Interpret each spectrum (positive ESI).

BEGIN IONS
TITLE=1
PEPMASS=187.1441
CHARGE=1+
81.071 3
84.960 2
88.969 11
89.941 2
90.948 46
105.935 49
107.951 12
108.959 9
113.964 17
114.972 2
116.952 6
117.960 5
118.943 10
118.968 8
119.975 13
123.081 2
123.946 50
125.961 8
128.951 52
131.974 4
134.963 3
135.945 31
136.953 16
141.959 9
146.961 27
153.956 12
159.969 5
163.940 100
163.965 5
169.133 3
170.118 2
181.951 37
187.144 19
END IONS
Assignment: Likely inorganic or metal-containing ion. Estimated probability 0.80. RT = 0.5 min

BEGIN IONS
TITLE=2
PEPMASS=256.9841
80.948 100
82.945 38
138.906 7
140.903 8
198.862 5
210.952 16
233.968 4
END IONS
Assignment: Likely inorganic or metal-containing ion. Estimated probability 0.80. RT = 0.6 min

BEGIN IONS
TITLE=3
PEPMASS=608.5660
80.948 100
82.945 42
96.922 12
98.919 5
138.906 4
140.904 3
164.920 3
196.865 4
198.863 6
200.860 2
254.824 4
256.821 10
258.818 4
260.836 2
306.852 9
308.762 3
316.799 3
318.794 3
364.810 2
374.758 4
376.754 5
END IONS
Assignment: Likely inorganic or metal-containing ion. Estimated probability 0.80. RT = 0.6 min

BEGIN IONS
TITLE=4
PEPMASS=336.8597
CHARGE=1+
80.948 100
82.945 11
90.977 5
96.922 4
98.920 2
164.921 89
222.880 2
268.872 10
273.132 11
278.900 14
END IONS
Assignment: Likely inorganic or metal-containing ion. Estimated probability 0.80. RT = 0.6 min

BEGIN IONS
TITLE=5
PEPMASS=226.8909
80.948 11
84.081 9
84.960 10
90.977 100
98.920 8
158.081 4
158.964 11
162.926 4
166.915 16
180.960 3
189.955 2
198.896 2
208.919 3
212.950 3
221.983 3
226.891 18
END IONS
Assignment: Likely inorganic or metal-containing ion. Estimated probability 0.80. RT = 0.7 min

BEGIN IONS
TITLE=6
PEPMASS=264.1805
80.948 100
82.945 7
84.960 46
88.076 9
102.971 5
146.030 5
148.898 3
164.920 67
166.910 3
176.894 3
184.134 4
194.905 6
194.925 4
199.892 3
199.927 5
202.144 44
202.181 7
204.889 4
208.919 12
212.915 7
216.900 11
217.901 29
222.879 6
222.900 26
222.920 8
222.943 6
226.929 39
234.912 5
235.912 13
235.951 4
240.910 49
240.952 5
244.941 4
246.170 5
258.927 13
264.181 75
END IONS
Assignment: The ion is C12H26NO5+. This scan alone may not settle the call. Some main peaks are unassigned, so the spectrum may be mixed. RT = 0.7 min

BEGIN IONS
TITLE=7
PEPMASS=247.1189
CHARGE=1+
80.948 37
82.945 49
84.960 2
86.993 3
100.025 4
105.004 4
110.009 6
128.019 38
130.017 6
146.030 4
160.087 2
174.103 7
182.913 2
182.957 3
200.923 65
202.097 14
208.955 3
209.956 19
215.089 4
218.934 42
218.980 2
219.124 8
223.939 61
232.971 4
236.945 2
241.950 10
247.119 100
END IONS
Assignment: Precursor loses CO to 219.124, CH3NO to 202.097. Low-mass fragments fit 174.103 C10H12N3+. RT = 0.7 min

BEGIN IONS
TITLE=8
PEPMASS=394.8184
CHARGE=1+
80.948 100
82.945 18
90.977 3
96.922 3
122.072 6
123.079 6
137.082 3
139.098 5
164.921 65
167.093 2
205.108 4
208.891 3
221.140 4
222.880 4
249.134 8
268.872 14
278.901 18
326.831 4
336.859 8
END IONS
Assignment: Likely inorganic or metal-containing ion. Estimated probability 0.80. RT = 0.8 min

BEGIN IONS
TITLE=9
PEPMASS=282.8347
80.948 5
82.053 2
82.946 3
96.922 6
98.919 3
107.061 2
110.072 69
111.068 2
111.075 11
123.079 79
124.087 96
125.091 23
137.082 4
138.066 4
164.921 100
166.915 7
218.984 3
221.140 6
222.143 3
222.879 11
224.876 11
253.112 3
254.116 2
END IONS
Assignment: Likely inorganic or metal-containing ion. This scan alone may not settle the call. Estimated probability 0.78. RT = 0.8 min

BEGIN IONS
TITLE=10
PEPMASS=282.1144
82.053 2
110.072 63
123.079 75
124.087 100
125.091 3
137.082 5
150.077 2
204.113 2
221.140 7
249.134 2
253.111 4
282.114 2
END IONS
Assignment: Unknown. RT = 0.8 min

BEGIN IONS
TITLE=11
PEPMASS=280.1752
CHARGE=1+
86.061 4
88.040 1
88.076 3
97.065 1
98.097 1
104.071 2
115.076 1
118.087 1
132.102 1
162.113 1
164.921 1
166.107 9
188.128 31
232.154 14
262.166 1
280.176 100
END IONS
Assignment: Ion C12H26NO6+, likely [M+H]+ of C12H25NO6; structure open. Estimated probability 0.82. RT = 0.9 min

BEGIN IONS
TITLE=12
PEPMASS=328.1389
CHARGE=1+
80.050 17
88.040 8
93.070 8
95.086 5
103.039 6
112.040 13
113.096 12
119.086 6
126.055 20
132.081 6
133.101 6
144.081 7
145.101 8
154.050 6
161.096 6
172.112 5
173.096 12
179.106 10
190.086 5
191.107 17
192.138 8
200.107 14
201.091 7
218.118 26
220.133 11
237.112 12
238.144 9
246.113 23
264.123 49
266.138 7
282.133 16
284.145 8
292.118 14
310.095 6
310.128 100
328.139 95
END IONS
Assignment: Precursor loses H2O to 310.128, 2 H2O to 292.118, CH2O2 + H2O to 264.123. Ion C15H22NO7+, likely [M+H]+ of C15H21NO7; structure open. Class: Carboxylic acids and derivatives. Estimated probability 0.97. RT = 1.0 min.
Possible structures for C15H21NO7 [M+H]+ (probability): CC(=CC1OC(=O)C(C)C1O)C1CNC(C(=O)O)C1CC(=O)O 12%; CC(=CCC(=O)C(C)C(=O)O)C1CNC(C(=O)O)C1CC(=O)O 5%; not listed 83%

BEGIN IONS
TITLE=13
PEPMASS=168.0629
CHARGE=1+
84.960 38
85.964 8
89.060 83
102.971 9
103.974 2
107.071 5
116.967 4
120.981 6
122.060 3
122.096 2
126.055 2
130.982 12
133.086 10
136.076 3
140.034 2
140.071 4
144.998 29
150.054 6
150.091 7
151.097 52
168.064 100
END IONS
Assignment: Low-mass fragments fit 107.071 C4H11O3+, 89.060 C4H9O2+. RT = 1.0 min

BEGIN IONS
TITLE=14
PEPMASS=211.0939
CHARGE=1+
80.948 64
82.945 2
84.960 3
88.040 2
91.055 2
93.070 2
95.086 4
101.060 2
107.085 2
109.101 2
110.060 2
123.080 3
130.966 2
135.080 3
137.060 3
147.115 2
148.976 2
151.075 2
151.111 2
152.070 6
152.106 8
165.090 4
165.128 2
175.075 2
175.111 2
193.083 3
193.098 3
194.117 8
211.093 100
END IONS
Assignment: Best ion formula, uncertain: C9H16NaO4+. This ion alone may not settle the call. RT = 1.3 min

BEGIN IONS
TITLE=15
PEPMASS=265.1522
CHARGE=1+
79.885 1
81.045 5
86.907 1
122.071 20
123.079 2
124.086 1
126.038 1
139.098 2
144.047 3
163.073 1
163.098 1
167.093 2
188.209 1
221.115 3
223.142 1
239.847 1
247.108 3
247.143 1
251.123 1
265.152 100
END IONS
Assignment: Low-mass fragments fit 81.045 C4H5N2+. RT = 1.7 min

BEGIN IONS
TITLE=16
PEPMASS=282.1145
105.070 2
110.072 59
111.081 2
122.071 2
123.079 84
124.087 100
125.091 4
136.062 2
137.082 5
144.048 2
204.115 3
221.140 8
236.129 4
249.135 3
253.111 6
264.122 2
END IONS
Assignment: No confident match or formula. RT = 2.1 min

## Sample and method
Source given for the study: environmental samples
Mass spectrometer: Q Exactive
Method: positive mode
Data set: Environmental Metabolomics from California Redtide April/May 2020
